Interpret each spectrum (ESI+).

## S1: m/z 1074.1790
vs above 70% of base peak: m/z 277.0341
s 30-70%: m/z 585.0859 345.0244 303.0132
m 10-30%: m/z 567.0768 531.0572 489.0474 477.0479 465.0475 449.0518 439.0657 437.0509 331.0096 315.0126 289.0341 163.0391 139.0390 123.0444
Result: Best ion formula, uncertain: C49H40NO27+. (p = 0.83). RT 193 s.
Assigned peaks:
449.0518 = C23H13O10+
439.0657 = C22H15O10+
437.0509 = C22H13O10+
345.0244 = C16H9O9+
289.0341 = C14H9O7+
277.0341 = C13H9O7+
163.0391 = C9H7O3+
139.0390 = C7H7O3+
123.0444 = C7H7O2+

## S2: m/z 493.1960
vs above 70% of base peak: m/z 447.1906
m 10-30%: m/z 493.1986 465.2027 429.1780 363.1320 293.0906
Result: Best ion formula, uncertain: C25H30N2NaO7+. This ion alone may not settle the call. (p = 0.55). RT 194 s.
Assigned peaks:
493.1986 = C25H30N2NaO7+ (precursor)
447.1906 = C24H28N2NaO5+
429.1780 = C24H26N2NaO4+
363.1320 = C19H20N2NaO4+
293.0906 = C15H14N2NaO3+

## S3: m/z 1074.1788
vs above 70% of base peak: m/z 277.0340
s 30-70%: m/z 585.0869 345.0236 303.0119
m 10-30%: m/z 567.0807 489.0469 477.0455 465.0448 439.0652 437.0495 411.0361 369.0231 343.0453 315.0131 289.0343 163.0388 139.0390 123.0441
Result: Best ion formula, uncertain: C49H40NO27+. (p = 0.83). RT 195 s.
Assigned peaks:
489.0469 = C25H13O11+
477.0455 = C24H13O11+
439.0652 = C22H15O10+
437.0495 = C22H13O10+
411.0361 = C20H11O10+
345.0236 = C16H9O9+
343.0453 = C17H11O8+
289.0343 = C14H9O7+
277.0340 = C13H9O7+
163.0388 = C9H7O3+
139.0390 = C7H7O3+
123.0441 = C7H7O2+

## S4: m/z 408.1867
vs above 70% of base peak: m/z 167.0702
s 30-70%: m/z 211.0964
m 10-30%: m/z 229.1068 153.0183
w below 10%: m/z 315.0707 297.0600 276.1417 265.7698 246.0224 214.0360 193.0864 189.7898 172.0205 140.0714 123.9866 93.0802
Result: Tentatively COc1cc(CC(O)CO)cc(OC)c1OC1OC(CO)C(O)C(O)C1O or a related isomer (C17H26O10, [M+NH4]+). (p = 0.52). RT 196 s.
Structure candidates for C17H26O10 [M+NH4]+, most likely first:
COc1cc(CC(O)CO)cc(OC)c1OC1OC(CO)C(O)C(O)C1O (0.43)
Todatriol glucoside, COc1cc(CC(O)COC2OC(CO)C(O)C(O)C2O)cc(O)c1OC (0.10)
COc1cc(CC(O)COC2OC(CO)C(O)C(O)C2O)cc(OC)c1O (0.06)
none of these (0.41)
Assigned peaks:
229.1068 = C11H17O5+
211.0964 = C11H15O4+
193.0864 = C11H13O3+
167.0702 = C9H11O3+
153.0183 = C7H5O4+

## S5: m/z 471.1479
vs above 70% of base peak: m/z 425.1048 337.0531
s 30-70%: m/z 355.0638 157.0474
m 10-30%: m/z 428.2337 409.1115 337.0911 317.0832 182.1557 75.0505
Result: Candidate ion formulas, none certain: C19H28NaO12+ 0.83. Top candidate: [M+Na]+ of C19H28O12. Assuming C19H28NaO12+: fragment formulas: 425.1048 C17H22NaO11+, 409.1115 C17H22NaO10+, 355.0638 C13H16NaO10+, 337.0911 C16H17O8+, 337.0531 C13H14NaO9+, 157.0474 C5H10NaO4+. RT 196 s.

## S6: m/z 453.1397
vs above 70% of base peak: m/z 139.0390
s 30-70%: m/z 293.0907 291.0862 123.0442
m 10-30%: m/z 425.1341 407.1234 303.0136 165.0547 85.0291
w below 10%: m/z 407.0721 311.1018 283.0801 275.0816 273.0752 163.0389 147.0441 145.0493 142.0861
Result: Tentatively Catechin 6-C-glucoside, OCC1OC(c2c(O)cc3c(c2O)CC(O)C(c2ccc(O)c(O)c2)O3)C(O)C(O)C1O or a related isomer (C21H24O11, [M+H]+). This scan alone may not settle the call. (p = 0.52). RT 197 s.
Structure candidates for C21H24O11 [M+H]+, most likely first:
Catechin 6-C-glucoside, OCC1OC(c2c(O)cc3c(c2O)CC(O)C(c2ccc(O)c(O)c2)O3)C(O)C(O)C1O (0.21)
epicatechin 8-C-beta-D-glucopyranoside, OCC1OC(c2c(O)cc(O)c3c2OC(c2ccc(O)c(O)c2)C(O)C3)C(O)C(O)C1O (0.04)
none of these (0.75)
Assigned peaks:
291.0862 = C15H15O6+
273.0752 = C15H13O5+
165.0547 = C9H9O3+
163.0389 = C9H7O3+
147.0441 = C9H7O2+
145.0493 = C6H9O4+
139.0390 = C7H7O3+
123.0442 = C7H7O2+
85.0291 = C4H5O2+

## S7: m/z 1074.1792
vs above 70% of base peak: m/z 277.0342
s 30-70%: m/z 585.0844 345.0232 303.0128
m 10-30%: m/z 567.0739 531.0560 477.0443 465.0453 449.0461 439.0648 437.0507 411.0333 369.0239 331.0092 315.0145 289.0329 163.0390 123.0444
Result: Tentatively O=C1OCC(O)C(C2OC(=O)c3cc(O)c(O)c(O)c3-c3c(O)c(O)c(O)c4c3C(=O)OC2C4c2c(O)cc(O)c3c2OC(c2ccc(O)c(O)c2)C(O)C3)OC(=O)c2cc(O)c(O)c(O)c2-c2c1cc(O)c(O)c2O or a related isomer (C49H36O27, [M+NH4]+). Class: Tannins. (p = 0.51). RT 202 s.
Structure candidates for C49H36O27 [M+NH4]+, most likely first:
O=C1OCC(O)C(C2OC(=O)c3cc(O)c(O)c(O)c3-c3c(O)c(O)c(O)c4c3C(=O)OC2C4c2c(O)cc(O)c3c2OC(c2ccc(O)c(O)c2)C(O)C3)OC(=O)c2cc(O)c(O)c(O)c2-c2c1cc(O)c(O)c2O (0.19)
O=C1OCC(O)C(C2OC(=O)c3cc(O)c(O)c(O)c3-c3c(O)c(O)c(O)c4c3C(=O)OC2C4c2c(O)cc3c(c2O)CC(O)C(c2ccc(O)c(O)c2)O3)OC(=O)c2cc(O)c(O)c(O)c2-c2c1cc(O)c(O)c2O (0.03)
none of these (0.78)
Assigned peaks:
465.0453 = C23H13O11+
437.0507 = C22H13O10+
277.0342 = C13H9O7+
163.0390 = C9H7O3+
123.0444 = C7H7O2+

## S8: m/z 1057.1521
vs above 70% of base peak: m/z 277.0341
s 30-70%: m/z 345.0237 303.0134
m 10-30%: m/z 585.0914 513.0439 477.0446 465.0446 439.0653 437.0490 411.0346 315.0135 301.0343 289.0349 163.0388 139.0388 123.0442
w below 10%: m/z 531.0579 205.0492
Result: Tentatively O=C1OCC(O)C(C2OC(=O)c3cc(O)c(O)c(O)c3-c3c(O)c(O)c(O)c4c3C(=O)OC2C4c2c(O)cc(O)c3c2OC(c2ccc(O)c(O)c2)C(O)C3)OC(=O)c2cc(O)c(O)c(O)c2-c2c1cc(O)c(O)c2O or a related isomer (C49H36O27, [M+H]+). (p = 0.51). RT 202 s.
Structure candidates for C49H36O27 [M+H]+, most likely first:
O=C1OCC(O)C(C2OC(=O)c3cc(O)c(O)c(O)c3-c3c(O)c(O)c(O)c4c3C(=O)OC2C4c2c(O)cc(O)c3c2OC(c2ccc(O)c(O)c2)C(O)C3)OC(=O)c2cc(O)c(O)c(O)c2-c2c1cc(O)c(O)c2O (0.15)
O=C1OCC(O)C(C2OC(=O)c3cc(O)c(O)c(O)c3-c3c(O)c(O)c(O)c4c3C(=O)OC2C4c2c(O)cc3c(c2O)CC(O)C(c2ccc(O)c(O)c2)O3)OC(=O)c2cc(O)c(O)c(O)c2-c2c1cc(O)c(O)c2O (0.06)
none of these (0.79)
Assigned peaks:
477.0446 = C24H13O11+
465.0446 = C23H13O11+
439.0653 = C22H15O10+
411.0346 = C20H11O10+
345.0237 = C16H9O9+
301.0343 = C15H9O7+
289.0349 = C14H9O7+
277.0341 = C13H9O7+
205.0492 = C11H9O4+
163.0388 = C9H7O3+
139.0388 = C7H7O3+
123.0442 = C7H7O2+

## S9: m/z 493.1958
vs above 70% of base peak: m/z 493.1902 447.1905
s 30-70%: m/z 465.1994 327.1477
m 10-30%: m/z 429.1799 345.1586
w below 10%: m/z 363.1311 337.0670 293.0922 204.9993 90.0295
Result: Candidate ion formulas, none certain: C25H30N2NaO7+ 0.11. Mass differences fit CH2O2 to 447.1905, CH2O2 + H2O to 429.1799. RT 203 s.

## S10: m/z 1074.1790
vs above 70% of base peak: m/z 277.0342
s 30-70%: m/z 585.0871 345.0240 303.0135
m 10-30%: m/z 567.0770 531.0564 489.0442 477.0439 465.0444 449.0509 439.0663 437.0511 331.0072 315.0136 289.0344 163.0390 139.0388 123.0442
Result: Best ion formula, uncertain: C49H40NO27+. (p = 0.83). RT 203 s.
Assigned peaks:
449.0509 = C23H13O10+
439.0663 = C22H15O10+
437.0511 = C22H13O10+
345.0240 = C16H9O9+
289.0344 = C14H9O7+
277.0342 = C13H9O7+
163.0390 = C9H7O3+
139.0388 = C7H7O3+
123.0442 = C7H7O2+

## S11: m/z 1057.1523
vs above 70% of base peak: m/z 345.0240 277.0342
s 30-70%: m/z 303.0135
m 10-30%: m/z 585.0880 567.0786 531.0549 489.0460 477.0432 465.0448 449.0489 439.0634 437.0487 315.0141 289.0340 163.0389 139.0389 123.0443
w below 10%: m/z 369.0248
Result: Tentatively O=C1OCC(O)C(C2OC(=O)c3cc(O)c(O)c(O)c3-c3c(O)c(O)c(O)c4c3C(=O)OC2C4c2c(O)cc(O)c3c2OC(c2ccc(O)c(O)c2)C(O)C3)OC(=O)c2cc(O)c(O)c(O)c2-c2c1cc(O)c(O)c2O or a related isomer (C49H36O27, [M+H]+). (p = 0.52). RT 204 s.
Structure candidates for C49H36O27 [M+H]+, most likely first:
O=C1OCC(O)C(C2OC(=O)c3cc(O)c(O)c(O)c3-c3c(O)c(O)c(O)c4c3C(=O)OC2C4c2c(O)cc(O)c3c2OC(c2ccc(O)c(O)c2)C(O)C3)OC(=O)c2cc(O)c(O)c(O)c2-c2c1cc(O)c(O)c2O (0.15)
O=C1OCC(O)C(C2OC(=O)c3cc(O)c(O)c(O)c3-c3c(O)c(O)c(O)c4c3C(=O)OC2C4c2c(O)cc3c(c2O)CC(O)C(c2ccc(O)c(O)c2)O3)OC(=O)c2cc(O)c(O)c(O)c2-c2c1cc(O)c(O)c2O (0.06)
none of these (0.79)
Assigned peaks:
585.0880 = C27H21O15+
489.0460 = C25H13O11+
465.0448 = C23H13O11+
345.0240 = C16H9O9+
289.0340 = C14H9O7+
277.0342 = C13H9O7+
163.0389 = C9H7O3+
139.0389 = C7H7O3+
123.0443 = C7H7O2+

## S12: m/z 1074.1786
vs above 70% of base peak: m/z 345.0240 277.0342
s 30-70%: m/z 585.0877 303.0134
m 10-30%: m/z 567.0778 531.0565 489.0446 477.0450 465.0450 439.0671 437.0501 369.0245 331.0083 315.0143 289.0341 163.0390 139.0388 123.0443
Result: Tentatively O=C1OCC(O)C(C2OC(=O)c3cc(O)c(O)c(O)c3-c3c(O)c(O)c(O)c4c3C(=O)OC2C4c2c(O)cc(O)c3c2OC(c2ccc(O)c(O)c2)C(O)C3)OC(=O)c2cc(O)c(O)c(O)c2-c2c1cc(O)c(O)c2O or a related isomer (C49H36O27, [M+NH4]+). (p = 0.51). RT 204 s.
Structure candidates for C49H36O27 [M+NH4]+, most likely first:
O=C1OCC(O)C(C2OC(=O)c3cc(O)c(O)c(O)c3-c3c(O)c(O)c(O)c4c3C(=O)OC2C4c2c(O)cc(O)c3c2OC(c2ccc(O)c(O)c2)C(O)C3)OC(=O)c2cc(O)c(O)c(O)c2-c2c1cc(O)c(O)c2O (0.19)
O=C1OCC(O)C(C2OC(=O)c3cc(O)c(O)c(O)c3-c3c(O)c(O)c(O)c4c3C(=O)OC2C4c2c(O)cc3c(c2O)CC(O)C(c2ccc(O)c(O)c2)O3)OC(=O)c2cc(O)c(O)c(O)c2-c2c1cc(O)c(O)c2O (0.03)
none of these (0.78)
Assigned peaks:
477.0450 = C24H13O11+
465.0450 = C23H13O11+
439.0671 = C22H15O10+
437.0501 = C22H13O10+
345.0240 = C16H9O9+
289.0341 = C14H9O7+
277.0342 = C13H9O7+
163.0390 = C9H7O3+
139.0388 = C7H7O3+
123.0443 = C7H7O2+

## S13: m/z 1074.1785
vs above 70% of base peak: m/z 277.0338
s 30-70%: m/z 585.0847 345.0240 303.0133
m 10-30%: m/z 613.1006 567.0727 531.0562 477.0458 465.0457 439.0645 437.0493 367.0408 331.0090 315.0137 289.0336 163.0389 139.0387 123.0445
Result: Best ion formula, uncertain: C49H40NO27+. (p = 0.83). RT 207 s.
Assigned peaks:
613.1006 = C35H19NO10+•
477.0458 = C24H13O11+
465.0457 = C23H13O11+
437.0493 = C22H13O10+
345.0240 = C16H9O9+
289.0336 = C14H9O7+
277.0338 = C13H9O7+
163.0389 = C9H7O3+
139.0387 = C7H7O3+
123.0445 = C7H7O2+

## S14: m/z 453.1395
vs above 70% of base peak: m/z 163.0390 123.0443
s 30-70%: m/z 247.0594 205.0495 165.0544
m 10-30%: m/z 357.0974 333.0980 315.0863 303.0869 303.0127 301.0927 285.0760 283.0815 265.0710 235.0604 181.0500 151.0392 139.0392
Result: Tentatively Catechin 6-C-glucoside, OCC1OC(c2c(O)cc3c(c2O)CC(O)C(c2ccc(O)c(O)c2)O3)C(O)C(O)C1O or a related isomer (C21H24O11, [M+H]+). (p = 0.52). RT 211 s.
Structure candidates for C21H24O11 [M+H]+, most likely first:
Catechin 6-C-glucoside, OCC1OC(c2c(O)cc3c(c2O)CC(O)C(c2ccc(O)c(O)c2)O3)C(O)C(O)C1O (0.21)
epicatechin 8-C-beta-D-glucopyranoside, OCC1OC(c2c(O)cc(O)c3c2OC(c2ccc(O)c(O)c2)C(O)C3)C(O)C(O)C1O (0.05)
none of these (0.74)
Assigned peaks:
357.0974 = C19H17O7+
333.0980 = C17H17O7+
315.0863 = C17H15O6+
303.0869 = C16H15O6+
301.0927 = C13H17O8+
285.0760 = C16H13O5+
283.0815 = C13H15O7+
265.0710 = C13H13O6+
247.0594 = C13H11O5+
235.0604 = C12H11O5+
205.0495 = C11H9O4+
181.0500 = C9H9O4+
165.0544 = C9H9O3+
163.0390 = C9H7O3+
151.0392 = C8H7O3+
139.0392 = C7H7O3+
123.0443 = C7H7O2+

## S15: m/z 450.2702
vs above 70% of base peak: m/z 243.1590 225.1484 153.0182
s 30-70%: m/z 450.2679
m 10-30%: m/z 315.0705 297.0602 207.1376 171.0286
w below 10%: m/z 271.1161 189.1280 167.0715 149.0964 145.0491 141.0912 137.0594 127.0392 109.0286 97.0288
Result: Best ion formula, uncertain: C21H40NO9+. (p = 0.51). RT 212 s.
Assigned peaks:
450.2679 = C21H40NO9+ (precursor)
243.1590 = C13H23O4+
225.1484 = C13H21O3+
207.1376 = C13H19O2+
189.1280 = C13H17O+
171.0286 = C7H7O5+
153.0182 = C7H5O4+
149.0964 = C10H13O+
145.0491 = C6H9O4+
141.0912 = C8H13O2+
137.0594 = C8H9O2+
127.0392 = C6H7O3+
97.0288 = C5H5O2+

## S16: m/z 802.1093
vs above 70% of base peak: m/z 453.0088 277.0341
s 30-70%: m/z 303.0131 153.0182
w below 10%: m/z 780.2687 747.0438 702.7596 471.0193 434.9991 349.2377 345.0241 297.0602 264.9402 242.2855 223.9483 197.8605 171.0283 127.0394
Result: Tentatively O=C(OC1C(O)OC(CO)C(O)C1OC(=O)c1cc(O)c(O)c(O)c1Oc1cc2c(=O)oc3c(O)c(O)cc4c(=O)oc(c1O)c2c34)c1cc(O)c(O)c(O)c1 or a related isomer (C34H24O22, [M+NH4]+). (p = 0.51). RT 214 s.
Assigned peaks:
471.0193 = C21H11O13+
345.0241 = C16H9O9+
297.0602 = C13H13O8+
277.0341 = C13H9O7+
171.0283 = C7H7O5+
153.0182 = C7H5O4+

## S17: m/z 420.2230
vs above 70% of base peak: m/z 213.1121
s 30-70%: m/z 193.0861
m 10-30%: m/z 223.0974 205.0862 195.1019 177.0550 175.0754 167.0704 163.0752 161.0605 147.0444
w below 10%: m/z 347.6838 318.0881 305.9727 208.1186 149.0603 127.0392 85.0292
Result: Best ion formula, uncertain: C19H34NO9+. (p = 0.58). RT 214 s.
Assigned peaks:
223.0974 = C12H15O4+
213.1121 = C11H17O4+
208.1186 = C8H18NO5+
205.0862 = C12H13O3+
195.1019 = C11H15O3+
193.0861 = C11H13O3+
177.0550 = C10H9O3+
175.0754 = C11H11O2+
167.0704 = C9H11O3+
163.0752 = C10H11O2+
161.0605 = C10H9O2+
149.0603 = C9H9O2+
147.0444 = C9H7O2+
85.0292 = C4H5O2+

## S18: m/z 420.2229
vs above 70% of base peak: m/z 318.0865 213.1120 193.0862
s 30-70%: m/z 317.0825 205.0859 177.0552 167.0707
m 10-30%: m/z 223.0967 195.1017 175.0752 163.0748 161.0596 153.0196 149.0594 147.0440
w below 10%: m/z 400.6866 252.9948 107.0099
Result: Best ion formula, uncertain: C19H34NO9+. (p = 0.58). RT 215 s.
Assigned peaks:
223.0967 = C12H15O4+
213.1120 = C11H17O4+
205.0859 = C12H13O3+
195.1017 = C11H15O3+
193.0862 = C11H13O3+
177.0552 = C10H9O3+
175.0752 = C11H11O2+
167.0707 = C9H11O3+
163.0748 = C10H11O2+
161.0596 = C10H9O2+
149.0594 = C9H9O2+
147.0440 = C9H7O2+

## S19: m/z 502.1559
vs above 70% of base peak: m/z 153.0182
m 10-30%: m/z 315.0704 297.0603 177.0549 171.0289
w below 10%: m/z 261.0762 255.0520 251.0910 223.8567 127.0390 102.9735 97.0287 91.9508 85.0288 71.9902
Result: Tentatively COc1cc(OC2OC(COC(=O)c3cc(O)c(O)c(O)c3)C(O)C(O)C2O)cc(OC)c1O or a related isomer (C21H24O13, [M+NH4]+). (p = 0.52). RT 216 s.
Structure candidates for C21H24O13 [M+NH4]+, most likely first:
COc1cc(OC2OC(COC(=O)c3cc(O)c(O)c(O)c3)C(O)C(O)C2O)cc(O)c1OC (0.08)
COc1cc(OC2OC(COC(=O)c3cc(O)c(O)c(O)c3)C(O)C(O)C2O)cc(OC)c1O (0.03)
none of these (0.89)
Assigned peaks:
315.0704 = C13H15O9+
297.0603 = C13H13O8+
261.0762 = C14H13O5+
251.0910 = C13H15O5+
177.0549 = C10H9O3+
171.0289 = C7H7O5+
153.0182 = C7H5O4+
127.0390 = C6H7O3+
97.0287 = C5H5O2+
85.0288 = C4H5O2+

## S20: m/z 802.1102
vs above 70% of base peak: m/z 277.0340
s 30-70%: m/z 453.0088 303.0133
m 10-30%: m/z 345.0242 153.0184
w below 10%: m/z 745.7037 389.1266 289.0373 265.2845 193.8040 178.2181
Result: Tentatively O=C(OC1C(O)OC(CO)C(O)C1OC(=O)c1cc(O)c(O)c(O)c1Oc1cc2c(=O)oc3c(O)c(O)cc4c(=O)oc(c1O)c2c34)c1cc(O)c(O)c(O)c1 or a related isomer (C34H24O22, [M+NH4]+). (p = 0.51). RT 216 s.
Assigned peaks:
345.0242 = C16H9O9+
277.0340 = C13H9O7+
153.0184 = C7H5O4+

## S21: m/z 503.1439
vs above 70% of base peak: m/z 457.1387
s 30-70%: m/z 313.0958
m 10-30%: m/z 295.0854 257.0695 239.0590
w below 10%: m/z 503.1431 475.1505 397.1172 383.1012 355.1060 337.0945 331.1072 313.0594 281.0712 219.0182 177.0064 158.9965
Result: Candidate ion formulas, none certain: C19H27N4O10S+ 0.11. Mass differences fit CH2O2 to 457.1387. RT 217 s.

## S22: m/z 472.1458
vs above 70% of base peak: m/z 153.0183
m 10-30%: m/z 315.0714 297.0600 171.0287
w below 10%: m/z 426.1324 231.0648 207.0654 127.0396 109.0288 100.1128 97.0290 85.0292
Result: Ion C20H26NO12+, likely [M+NH4]+ of C20H22O12; structure open. (p = 0.99). RT 222 s.
Structure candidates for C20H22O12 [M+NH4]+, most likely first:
COc1cc(OC2OC(COC(=O)c3cc(O)c(O)c(O)c3)C(O)C(O)C2O)ccc1O (0.19)
none of these (0.81)
Assigned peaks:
315.0714 = C13H15O9+
297.0600 = C13H13O8+
171.0287 = C7H7O5+
153.0183 = C7H5O4+
127.0396 = C6H7O3+
109.0288 = C6H5O2+
97.0290 = C5H5O2+

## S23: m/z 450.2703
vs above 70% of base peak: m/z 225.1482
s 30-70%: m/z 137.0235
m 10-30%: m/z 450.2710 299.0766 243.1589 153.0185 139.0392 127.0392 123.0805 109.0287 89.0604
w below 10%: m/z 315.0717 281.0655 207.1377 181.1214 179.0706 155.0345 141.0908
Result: Ion C21H40NO9+, likely [M+NH4]+ of C21H36O9; structure open. This scan alone may not settle the call. (p = 0.89). RT 224 s.
Assigned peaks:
450.2710 = C21H40NO9+ (precursor)
243.1589 = C13H23O4+
225.1482 = C13H21O3+
207.1377 = C13H19O2+
179.0706 = C10H11O3+
155.0345 = C7H7O4+
153.0185 = C7H5O4+
141.0908 = C8H13O2+
139.0392 = C7H7O3+
137.0235 = C7H5O3+
127.0392 = C6H7O3+
123.0805 = C8H11O+
109.0287 = C6H5O2+
89.0604 = C4H9O2+

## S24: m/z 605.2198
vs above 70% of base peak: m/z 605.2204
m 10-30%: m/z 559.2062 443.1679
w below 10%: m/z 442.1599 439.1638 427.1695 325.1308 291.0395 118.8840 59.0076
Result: Best ion formula, uncertain: C28H38NaO13+. This scan alone may not settle the call. RT 229 s.

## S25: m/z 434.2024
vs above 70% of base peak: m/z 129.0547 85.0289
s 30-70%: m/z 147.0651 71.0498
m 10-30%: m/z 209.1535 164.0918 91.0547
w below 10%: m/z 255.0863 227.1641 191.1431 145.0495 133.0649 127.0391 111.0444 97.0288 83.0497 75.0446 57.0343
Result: Tentatively CC1OC(OC2C(OCc3ccccc3)OC(CO)C(O)C2O)C(O)C(O)C1O or a related isomer (C19H28O10, [M+NH4]+). (p = 0.52). RT 233 s.
Structure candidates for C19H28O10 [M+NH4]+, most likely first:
hydrangeifolin I, CC1OC(OCC2OC(OCc3ccccc3)C(O)C(O)C2O)C(O)C(O)C1O (0.15)
CC1OC(OC2C(OCc3ccccc3)OC(CO)C(O)C2O)C(O)C(O)C1O (0.12)
none of these (0.73)
Assigned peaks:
209.1535 = C13H21O2+
164.0918 = C6H14NO4+
147.0651 = C6H11O4+
145.0495 = C6H9O4+
129.0547 = C6H9O3+
127.0391 = C6H7O3+
111.0444 = C6H7O2+
97.0288 = C5H5O2+
91.0547 = C7H7+
85.0289 = C4H5O2+
83.0497 = C5H7O+
75.0446 = C3H7O2+
71.0498 = C4H7O+
57.0343 = C3H5O+

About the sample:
Sample origin: Neolitsea sericea
MS platform: Orbitrap Fusion
Material: leaf
Setting: botanical garden, adult live plants
Project: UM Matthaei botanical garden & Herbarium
